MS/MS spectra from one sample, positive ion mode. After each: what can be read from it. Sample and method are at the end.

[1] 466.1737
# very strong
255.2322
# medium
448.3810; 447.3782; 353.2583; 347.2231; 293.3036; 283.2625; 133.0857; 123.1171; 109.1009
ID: Low-mass fragments fit 123.1171 C9H15+, 109.1009 C8H13+. Retention time: 20.9 min.

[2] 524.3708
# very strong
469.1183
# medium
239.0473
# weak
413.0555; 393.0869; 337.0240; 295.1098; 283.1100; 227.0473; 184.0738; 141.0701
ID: Composition C26H55NO7P+; not identified further. Some main peaks are unassigned, so the spectrum may be mixed. Retention time: 21.0 min.

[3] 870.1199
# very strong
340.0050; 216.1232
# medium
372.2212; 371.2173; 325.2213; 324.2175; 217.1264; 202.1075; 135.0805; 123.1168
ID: Low-mass fragments fit 135.0805 C9H11O+, 123.1168 C9H15+. Retention time: 21.0 min.

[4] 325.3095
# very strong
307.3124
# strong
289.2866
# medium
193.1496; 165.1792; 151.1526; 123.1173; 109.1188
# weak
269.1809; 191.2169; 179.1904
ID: Composition C21H41O2+; not identified further. This scan alone may not settle the call. Some main peaks are unassigned, so the spectrum may be mixed. Retention time: 21.1 min.

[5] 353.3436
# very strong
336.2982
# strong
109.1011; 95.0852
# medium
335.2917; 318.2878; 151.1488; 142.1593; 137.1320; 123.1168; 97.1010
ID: Low-mass fragments fit 151.1488 C11H19+, 142.1593 C9H20N+, 137.1320 C10H17+, 123.1168 C9H15+, 109.1011 C8H13+, 97.1010 C7H13+, 95.0852 C7H11+. Retention time: 21.1 min.

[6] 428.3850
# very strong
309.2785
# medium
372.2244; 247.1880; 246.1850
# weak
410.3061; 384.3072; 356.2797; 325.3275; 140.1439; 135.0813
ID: Low-mass fragments fit 140.1439 C9H18N+. Candidate ion formulas, none certain: C24H50N3O3+ 0.12. Retention time: 21.3 min.

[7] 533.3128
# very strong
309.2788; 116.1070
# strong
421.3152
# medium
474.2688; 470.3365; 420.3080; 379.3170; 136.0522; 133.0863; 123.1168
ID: Low-mass fragments fit 133.0863 C6H13O3+, 123.1168 C9H15+, 116.1070 C6H14NO+. Retention time: 21.4 min.

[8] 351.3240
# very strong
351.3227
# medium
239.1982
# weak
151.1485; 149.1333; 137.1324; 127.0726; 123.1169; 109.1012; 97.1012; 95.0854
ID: Low-mass fragments fit 151.1485 C11H19+, 137.1324 C10H17+, 123.1169 C9H15+, 109.1012 C8H13+, 97.1012 C7H13+, 95.0854 C7H11+. Retention time: 21.4 min.

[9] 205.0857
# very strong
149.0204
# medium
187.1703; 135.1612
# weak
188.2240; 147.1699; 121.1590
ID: Ion formula probably C12H13O3+. This scan alone may not settle the call. Some main peaks are unassigned, so the spectrum may be mixed. Retention time: 21.5 min.

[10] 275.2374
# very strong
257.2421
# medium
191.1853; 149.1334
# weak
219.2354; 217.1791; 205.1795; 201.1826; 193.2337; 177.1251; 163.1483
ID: Composition C19H31O+; not identified further. This scan alone may not settle the call. Some main peaks are unassigned, so the spectrum may be mixed. Retention time: 21.6 min.

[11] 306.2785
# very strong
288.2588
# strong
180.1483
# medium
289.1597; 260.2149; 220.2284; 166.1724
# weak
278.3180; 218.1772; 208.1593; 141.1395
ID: Ion formula probably C20H36NO+. Some main peaks are unassigned, so the spectrum may be mixed. Retention time: 21.9 min.

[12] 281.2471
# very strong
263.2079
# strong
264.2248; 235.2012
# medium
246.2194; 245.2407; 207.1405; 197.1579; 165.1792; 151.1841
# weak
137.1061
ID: Composition C18H33O2+; not identified further. This scan alone may not settle the call. Some main peaks are unassigned, so the spectrum may be mixed. Retention time: 22.0 min.

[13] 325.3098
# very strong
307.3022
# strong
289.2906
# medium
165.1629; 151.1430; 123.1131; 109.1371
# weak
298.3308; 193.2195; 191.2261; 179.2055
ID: Ion formula probably C21H41O2+. Retention time: 22.1 min.

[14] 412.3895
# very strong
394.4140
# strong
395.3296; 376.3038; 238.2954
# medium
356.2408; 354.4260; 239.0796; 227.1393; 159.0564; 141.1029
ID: Low-mass fragments fit 141.1029 C7H13N2O+. Retention time: 22.2 min.

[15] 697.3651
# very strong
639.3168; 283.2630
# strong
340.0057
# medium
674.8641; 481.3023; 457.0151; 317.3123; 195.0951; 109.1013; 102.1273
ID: Low-mass fragments fit 109.1013 C8H13+, 102.1273 C6H16N+. Retention time: 22.3 min.

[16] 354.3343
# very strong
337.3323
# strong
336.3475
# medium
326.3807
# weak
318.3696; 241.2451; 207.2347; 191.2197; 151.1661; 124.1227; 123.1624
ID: Composition C22H44NO2+; not identified further. This scan alone may not settle the call. Retention time: 22.3 min.

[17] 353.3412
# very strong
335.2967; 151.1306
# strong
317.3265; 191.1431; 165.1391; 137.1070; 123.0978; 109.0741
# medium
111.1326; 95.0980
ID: Composition C23H45O2+; not identified further. This scan alone may not settle the call. Some main peaks are unassigned, so the spectrum may be mixed. Retention time: 22.3 min.

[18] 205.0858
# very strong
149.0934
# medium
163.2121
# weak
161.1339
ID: Composition C12H13O3+; not identified further. This scan alone may not settle the call. Some main peaks are unassigned, so the spectrum may be mixed. Retention time: 22.5 min.

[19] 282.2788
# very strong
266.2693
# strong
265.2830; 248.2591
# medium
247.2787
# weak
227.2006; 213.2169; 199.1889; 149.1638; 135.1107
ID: Ion formula probably C18H36NO+. Some main peaks are unassigned, so the spectrum may be mixed. Retention time: 22.5 min.

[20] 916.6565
# very strong
309.2787 [C20H37O2+]
# medium
133.0860 [C6H13O3+]
# weak
227.2009 [C14H27O2+]; 171.1381 [C10H19O2+]
ID: Tentatively CCCCCCCCC=CCCCCCCCC(=O)OCCOCCOCCOCCOCCOCCOCCOCCOCCOCCOCCOCCOCCOCCO or a related isomer (C46H90O16, [M+NH4]+). Confidence 0.51. Retention time: 22.9 min.
Ranked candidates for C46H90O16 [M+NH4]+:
- CCCCCCCCC=CCCCCCCCC(=O)OCCOCCOCCOCCOCCOCCOCCOCCOCCOCCOCCOCCOCCOCCO 42%
- something else 58%

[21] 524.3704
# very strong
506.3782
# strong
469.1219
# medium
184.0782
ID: Composition C26H55NO7P+; not identified further. Some main peaks are unassigned, so the spectrum may be mixed. Retention time: 23.1 min.

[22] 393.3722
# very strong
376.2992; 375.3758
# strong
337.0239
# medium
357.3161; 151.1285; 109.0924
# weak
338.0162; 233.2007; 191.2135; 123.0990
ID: Ion formula probably C26H49O2+. This scan alone may not settle the call. Some main peaks are unassigned, so the spectrum may be mixed. Retention time: 23.1 min.

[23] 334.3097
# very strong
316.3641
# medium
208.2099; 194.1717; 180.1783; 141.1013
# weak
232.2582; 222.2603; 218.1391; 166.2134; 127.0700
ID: Composition C22H40NO+; not identified further. This scan alone may not settle the call. Some main peaks are unassigned, so the spectrum may be mixed. Retention time: 23.2 min.

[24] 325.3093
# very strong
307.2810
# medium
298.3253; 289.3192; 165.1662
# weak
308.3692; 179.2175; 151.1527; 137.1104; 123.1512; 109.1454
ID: Composition C21H41O2+; not identified further. This scan alone may not settle the call. Some main peaks are unassigned, so the spectrum may be mixed. Retention time: 23.3 min.

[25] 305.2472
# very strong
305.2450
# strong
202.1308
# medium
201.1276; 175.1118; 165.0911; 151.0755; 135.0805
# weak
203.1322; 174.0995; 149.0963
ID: Low-mass fragments fit 149.0963 C10H13O+, 135.0805 C9H11O+. Retention time: 23.4 min.

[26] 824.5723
# very strong
309.2787 [C20H37O2+]
# strong
227.2008 [C14H27O2+]; 171.1381 [C10H19O2+]
# weak
199.1695 [C12H23O2+]; 155.0703; 133.0860 [C6H13O3+]
ID: Ion formula probably C42H82NO14+. Confidence 0.70. Retention time: 23.4 min.
Ranked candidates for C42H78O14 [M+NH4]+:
- CCCCCCCCC=CCCCCCCCC(=O)OCCOCCOCCOCCOCCOCCOCCOCCOCCOC(=O)CCCCC(=O)O (in silico) 16%
- something else 84%

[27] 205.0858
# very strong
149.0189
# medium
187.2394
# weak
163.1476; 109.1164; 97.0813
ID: Ion formula probably C12H13O3+. This scan alone may not settle the call. Some main peaks are unassigned, so the spectrum may be mixed. Retention time: 23.6 min.

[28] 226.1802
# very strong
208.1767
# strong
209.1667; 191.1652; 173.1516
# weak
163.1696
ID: Ion formula probably C13H24NO2+. This scan alone may not settle the call. Some main peaks are unassigned, so the spectrum may be mixed. Retention time: 23.7 min.

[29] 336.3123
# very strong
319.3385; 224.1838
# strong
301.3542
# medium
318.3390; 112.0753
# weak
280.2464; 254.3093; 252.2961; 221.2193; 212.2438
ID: Composition C19H38N5+; not identified further. This scan alone may not settle the call. Some main peaks are unassigned, so the spectrum may be mixed. Retention time: 23.8 min.

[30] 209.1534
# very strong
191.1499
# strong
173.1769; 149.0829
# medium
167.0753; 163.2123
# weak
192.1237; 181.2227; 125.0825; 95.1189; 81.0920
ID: Composition C13H21O2+; not identified further. This scan alone may not settle the call. Some main peaks are unassigned, so the spectrum may be mixed. Retention time: 23.8 min.

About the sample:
Species: Homo sapiens
MS platform: LTQ Orbitrap Velos
Study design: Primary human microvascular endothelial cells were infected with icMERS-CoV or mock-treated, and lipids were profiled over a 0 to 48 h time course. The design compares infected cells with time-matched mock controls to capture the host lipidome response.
Time: 36 h
Method: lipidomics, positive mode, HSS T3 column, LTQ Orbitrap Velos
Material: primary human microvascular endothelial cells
Treatment: icMERS-CoV infection
Extract: MPLEx chloroform phase (lipids)
Dataset: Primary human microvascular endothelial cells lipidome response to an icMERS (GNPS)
